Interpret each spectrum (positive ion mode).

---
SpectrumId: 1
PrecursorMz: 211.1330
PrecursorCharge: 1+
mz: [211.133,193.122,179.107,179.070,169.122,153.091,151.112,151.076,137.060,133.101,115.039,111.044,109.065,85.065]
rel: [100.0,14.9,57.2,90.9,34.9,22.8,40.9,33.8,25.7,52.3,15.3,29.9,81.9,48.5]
assignment: ["C12H19O3+ (precursor)","C12H17O2+ loss of H2O","C11H15O2+ loss of CH4O",null,"C10H17O2+ loss of C2H2O","C9H13O2+ loss of C3H6O","C10H15O+ loss of C2H4O2","C9H11O2+ loss of C3H8O","C8H9O2+ loss of C4H10O","C10H13+ loss of C2H6O3","C5H7O3+ loss of C7H12","C6H7O2+","C7H9O+","C5H9O+"]
ID: The ion is C12H19O3+. (p = 1.00). Retention 439 s.

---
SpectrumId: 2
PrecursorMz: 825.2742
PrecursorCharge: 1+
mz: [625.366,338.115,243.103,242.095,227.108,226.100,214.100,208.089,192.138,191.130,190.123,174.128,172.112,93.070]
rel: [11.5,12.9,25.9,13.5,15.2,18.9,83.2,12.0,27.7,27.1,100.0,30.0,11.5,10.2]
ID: Small ions: 174.128 C12H16N+, 172.112 C12H14N+, 93.070 C7H9+. Retention 439 s.

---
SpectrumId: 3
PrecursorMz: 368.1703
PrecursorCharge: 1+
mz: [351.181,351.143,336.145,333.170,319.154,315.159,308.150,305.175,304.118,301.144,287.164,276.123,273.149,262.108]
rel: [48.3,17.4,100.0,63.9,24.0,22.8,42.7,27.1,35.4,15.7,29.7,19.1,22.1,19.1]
assignment: [null,null,"C17H22NO6+ loss of CH4O",null,null,null,"C16H22NO5+ loss of C2H4O2",null,"C16H18NO5+ loss of C2H8O2",null,null,"C15H18NO4+ loss of C3H8O3","C17H21O3+ loss of CH5NO4","C14H16NO4+"]
ID: C18H26NO7+; most likely C18H25NO7 as [M+H]+. No structure assigned. (p = 0.85). Retention 446 s.

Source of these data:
Source given for the study: Ocean Environmental Samples
Mass spectrometer: Q Exactive
Method: Q Exactive LC-MS
Title: 220420 PlumesBlooms EnvMetabOrbi
Accession: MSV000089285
